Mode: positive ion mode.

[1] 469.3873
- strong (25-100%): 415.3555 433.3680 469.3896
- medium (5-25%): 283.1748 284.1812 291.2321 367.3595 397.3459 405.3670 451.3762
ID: C28H53O5+; most likely C28H52O5 as [M+H]+. No structure assigned. tR 90 s.
Assigned peaks: 367.3595 = C24H47O2+ | 397.3459 = C28H45O+ (H8O4 lost) | 415.3555 = C28H47O2+ (3 H2O lost) | 433.3680 = C28H49O3+ (2 H2O lost) | 469.3896 = C28H53O5+ (precursor)

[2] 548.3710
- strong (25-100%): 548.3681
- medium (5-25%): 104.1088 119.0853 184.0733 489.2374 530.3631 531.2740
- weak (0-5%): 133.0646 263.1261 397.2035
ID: Neutral losses: H2O to 530.3631. Fragments with one fitting formula: 119.0853 C9H11+. No formula scored well. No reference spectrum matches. tR 116 s.

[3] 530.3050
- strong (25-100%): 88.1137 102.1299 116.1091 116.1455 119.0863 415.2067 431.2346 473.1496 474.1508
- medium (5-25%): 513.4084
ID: Fragments with one fitting formula: 119.0863 C9H11+. No formula scored well. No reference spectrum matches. tR 48 s.

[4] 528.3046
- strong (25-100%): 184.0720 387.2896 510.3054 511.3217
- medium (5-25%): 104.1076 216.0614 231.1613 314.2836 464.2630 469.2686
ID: Tentative composition C27H47NO7P+. This spectrum alone may not be enough to confirm it. tR 91 s.

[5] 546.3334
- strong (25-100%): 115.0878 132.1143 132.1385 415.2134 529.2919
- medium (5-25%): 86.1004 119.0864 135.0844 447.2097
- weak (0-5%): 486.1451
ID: Fragments with one fitting formula: 132.1385 C7H18NO+, 132.1143 C5H14N3O+, 119.0864 C9H11+, 115.0878 C5H11N2O+. No formula scored well. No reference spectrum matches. tR 40 s.

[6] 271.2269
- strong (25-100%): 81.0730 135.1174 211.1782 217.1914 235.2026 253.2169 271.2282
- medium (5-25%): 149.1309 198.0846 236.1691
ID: Composition C16H31O3+; not identified further. This scan alone may not settle the call. tR 46 s.

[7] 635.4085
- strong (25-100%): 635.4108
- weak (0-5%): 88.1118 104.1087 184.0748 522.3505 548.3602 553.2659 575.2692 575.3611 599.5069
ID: Fragments with one fitting formula: 88.1118 C5H14N+. No formula scored well. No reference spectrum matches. tR 120 s.

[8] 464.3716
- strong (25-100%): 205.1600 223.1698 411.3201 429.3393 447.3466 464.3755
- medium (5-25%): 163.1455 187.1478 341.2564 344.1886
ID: C28H50NO4+; most likely C28H46O4 as [M+NH4]+. No structure assigned. tR 103 s.
Assigned peaks: 187.1478 = C14H19+ | 205.1600 = C14H21O+ | 223.1698 = C14H23O2+ | 429.3393 = C28H45O3+ (H2O + NH3 lost) | 447.3466 = C28H47O4+ (NH3 lost) | 464.3755 = C28H50NO4+ (precursor)

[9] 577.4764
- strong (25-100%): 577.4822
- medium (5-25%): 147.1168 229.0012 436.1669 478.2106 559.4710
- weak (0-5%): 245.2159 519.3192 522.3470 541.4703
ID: Neutral losses: H2O to 559.4710. Fragments with one fitting formula: 147.1168 C11H15+. No formula scored well. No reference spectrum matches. tR 106 s.

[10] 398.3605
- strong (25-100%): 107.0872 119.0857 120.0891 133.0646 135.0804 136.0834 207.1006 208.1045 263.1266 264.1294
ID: Tentative composition C24H48NO3+. This scan alone may not settle the call. tR 65 s.

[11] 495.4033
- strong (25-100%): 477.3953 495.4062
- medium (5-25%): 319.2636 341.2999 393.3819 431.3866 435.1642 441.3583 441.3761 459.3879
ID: C30H55O5+; most likely C30H54O5 as [M+H]+. No structure assigned. tR 109 s.
Assigned peaks: 319.2636 = C21H35O2+ | 431.3866 = C29H51O2+ (CH2O2 + H2O lost) | 441.3583 = C26H49O5+ (C4H6 lost) | 441.3761 = C30H49O2+ (3 H2O lost) | 477.3953 = C30H53O4+ (H2O lost) | 495.4062 = C30H55O5+ (precursor)

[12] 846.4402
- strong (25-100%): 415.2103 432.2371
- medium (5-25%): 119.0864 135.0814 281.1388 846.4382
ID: Fragments with one fitting formula: 135.0814 C9H11O+, 119.0864 C9H11+. No formula scored well. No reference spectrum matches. tR 35 s.

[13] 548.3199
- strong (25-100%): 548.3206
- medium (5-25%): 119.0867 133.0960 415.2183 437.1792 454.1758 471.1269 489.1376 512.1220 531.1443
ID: Fragments with one fitting formula: 119.0867 C9H11+. No formula scored well. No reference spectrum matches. tR 43 s.

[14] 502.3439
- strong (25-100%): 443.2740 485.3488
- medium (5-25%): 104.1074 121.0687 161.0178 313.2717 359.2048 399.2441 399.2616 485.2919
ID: Neutral losses: C3H9N to 443.2740. Fragments with one fitting formula: 104.1074 C5H14NO+. No formula scored well. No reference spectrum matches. tR 90 s.

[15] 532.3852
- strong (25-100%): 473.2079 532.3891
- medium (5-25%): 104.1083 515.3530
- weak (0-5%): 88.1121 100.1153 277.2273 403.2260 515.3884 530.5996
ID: Fragments with one fitting formula: 88.1121 C5H14N+. No formula scored well. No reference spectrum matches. tR 71 s.

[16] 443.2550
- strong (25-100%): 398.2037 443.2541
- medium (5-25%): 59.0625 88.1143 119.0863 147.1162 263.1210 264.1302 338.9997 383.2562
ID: Fragments with one fitting formula: 119.0863 C9H11+. No formula scored well. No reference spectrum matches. tR 60 s.

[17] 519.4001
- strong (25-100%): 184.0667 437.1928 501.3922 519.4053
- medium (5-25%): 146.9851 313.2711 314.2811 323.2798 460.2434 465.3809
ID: Neutral losses: H2O to 501.3922. No formula scored well. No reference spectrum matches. tR 77 s.

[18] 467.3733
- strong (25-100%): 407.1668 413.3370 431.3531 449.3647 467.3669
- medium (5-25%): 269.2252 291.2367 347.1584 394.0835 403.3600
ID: Neutral losses: H2O to 449.3647, 2 H2O to 431.3531, CH2O2 + H2O to 403.3600. No formula scored well. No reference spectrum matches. tR 65 s.

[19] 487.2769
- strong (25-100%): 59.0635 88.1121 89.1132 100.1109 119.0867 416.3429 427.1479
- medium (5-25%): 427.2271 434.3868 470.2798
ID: Fragments with one fitting formula: 119.0867 C9H11+, 88.1121 C5H14N+. No formula scored well. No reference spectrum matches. tR 53 s.

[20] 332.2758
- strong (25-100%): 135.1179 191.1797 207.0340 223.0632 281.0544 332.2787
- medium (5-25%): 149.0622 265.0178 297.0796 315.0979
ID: Reads as siloxane background ion. tR 51 s.

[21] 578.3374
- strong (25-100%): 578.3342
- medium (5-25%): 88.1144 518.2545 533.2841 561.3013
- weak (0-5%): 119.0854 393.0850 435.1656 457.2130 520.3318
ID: Neutral losses: C2H7N to 533.2841. Fragments with one fitting formula: 119.0854 C9H11+. No formula scored well. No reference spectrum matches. tR 119 s.

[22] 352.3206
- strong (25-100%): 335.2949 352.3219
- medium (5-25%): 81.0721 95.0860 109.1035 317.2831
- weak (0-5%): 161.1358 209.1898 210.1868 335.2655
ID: Tentative composition C22H42NO2+. This scan alone may not settle the call. tR 118 s.
Assigned peaks: 95.0860 = C7H11+ | 209.1898 = C14H25O+ | 210.1868 = C13H24NO+ | 317.2831 = C22H37O+ (H2O + NH3 lost) | 335.2949 = C22H39O2+ (NH3 lost) | 352.3219 = C22H42NO2+ (precursor)

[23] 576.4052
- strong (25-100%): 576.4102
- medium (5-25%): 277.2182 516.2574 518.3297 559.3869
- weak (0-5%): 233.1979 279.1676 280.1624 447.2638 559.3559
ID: Tentative composition C30H58NO9+. This scan alone may not settle the call. tR 63 s.
Assigned peaks: 277.2182 = C18H29O2+ | 559.3869 = C30H55O9+ (NH3 lost) | 576.4102 = C30H58NO9+ (precursor)
Candidates for C30H54O9 [M+NH4]+, with the chance of each: Anapoe-X-114, CC(C)(C)CC(C)(C)c1ccc(OCCOCCOCCOCCOCCOCCOCCOCCO)cc1, p=46% | not listed, p=54%

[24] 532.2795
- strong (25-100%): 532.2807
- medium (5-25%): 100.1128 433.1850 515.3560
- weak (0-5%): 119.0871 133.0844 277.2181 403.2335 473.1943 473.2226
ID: Fragments with one fitting formula: 100.1128 C6H14N+. No formula scored well. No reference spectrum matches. tR 60 s.

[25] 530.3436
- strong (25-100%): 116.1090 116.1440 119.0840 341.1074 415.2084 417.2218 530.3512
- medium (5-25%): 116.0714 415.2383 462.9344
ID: Fragments with one fitting formula: 116.1440 C7H18N+, 116.0714 C5H10NO2+. No formula scored well. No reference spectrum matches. tR 37 s.

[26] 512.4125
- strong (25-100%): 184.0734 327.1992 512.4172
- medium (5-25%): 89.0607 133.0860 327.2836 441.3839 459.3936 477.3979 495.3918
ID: Fragments with one fitting formula: 89.0607 C4H9O2+. No formula scored well. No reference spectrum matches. tR 70 s.

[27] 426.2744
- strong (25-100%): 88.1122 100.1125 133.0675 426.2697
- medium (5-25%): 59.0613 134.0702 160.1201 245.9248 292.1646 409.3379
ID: Fragments with one fitting formula: 100.1125 C6H14N+, 88.1122 C5H14N+, 59.0613 C2H7N2+. No formula scored well. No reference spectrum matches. tR 68 s.

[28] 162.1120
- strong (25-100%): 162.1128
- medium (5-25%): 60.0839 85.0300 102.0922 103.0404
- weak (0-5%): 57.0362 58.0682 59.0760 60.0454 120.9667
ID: Tentative composition C7H16NO3+. This scan alone may not settle the call. tR 20 s.

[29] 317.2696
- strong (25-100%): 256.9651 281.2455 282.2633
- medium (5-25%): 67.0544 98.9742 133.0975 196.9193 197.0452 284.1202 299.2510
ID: C18H37O4+; most likely C18H36O4 as [M+H]+. No structure assigned. tR 110 s.

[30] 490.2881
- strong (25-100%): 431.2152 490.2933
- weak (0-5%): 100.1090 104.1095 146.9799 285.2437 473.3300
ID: Likely the lipid LPC 14:0 (C22H46NO7P, [M+Na]+). This scan alone may not settle the call. tR 62 s.
Assigned peaks: 285.2437 = C17H33O3+ | 431.2152 = C19H37NaO7P+ (C3H9N lost) | 490.2933 = C22H46NNaO7P+ (precursor)

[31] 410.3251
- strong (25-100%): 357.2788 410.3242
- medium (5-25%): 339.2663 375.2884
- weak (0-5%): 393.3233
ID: Candidate ion formulas, none certain: C24H44NO4+ 0.73. Under C24H44NO4+: main product ions: 375.2884 C24H39O3+, 357.2788 C24H37O2+. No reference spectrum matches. tR 39 s.

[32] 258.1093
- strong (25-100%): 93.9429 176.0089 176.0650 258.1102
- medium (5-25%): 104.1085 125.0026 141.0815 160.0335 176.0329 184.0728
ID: Composition C8H21NO6P+; not identified further. Much of the strong signal is not assigned to this ion. tR 21 s.

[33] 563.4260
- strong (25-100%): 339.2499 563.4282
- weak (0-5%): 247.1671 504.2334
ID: Tentative composition C32H60NaO6+. tR 104 s.
Assigned peaks: 247.1671 = C14H24NaO2+ | 339.2499 = C18H36NaO4+ | 563.4282 = C32H60NaO6+ (precursor)

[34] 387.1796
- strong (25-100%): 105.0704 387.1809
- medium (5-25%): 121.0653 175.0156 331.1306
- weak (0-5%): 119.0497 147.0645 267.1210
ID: [M+H]+ of C22H26O6; best candidate, uncertain: Cc1ccc(C2OC3COC(c4ccc(C)cc4)OC3C(C(O)CO)O2)cc1. tR 36 s.
Assigned peaks: 105.0704 = C8H9+ | 119.0497 = C8H7O+ | 121.0653 = C8H9O+ | 387.1809 = C22H27O6+ (precursor)
Candidates for C22H26O6 [M+H]+, with the chance of each: Cc1ccc(C2OC3COC(c4ccc(C)cc4)OC3C(C(O)CO)O2)cc1, p=51% | Cc1ccc(C2OCC(C(O)C(O)C3COC(c4ccc(C)cc4)O3)O2)cc1, p=5% | not listed, p=44%

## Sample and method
Sample origin: Rattus norvegicus
Method: RP LC-QTOF
Material: plasma
Study: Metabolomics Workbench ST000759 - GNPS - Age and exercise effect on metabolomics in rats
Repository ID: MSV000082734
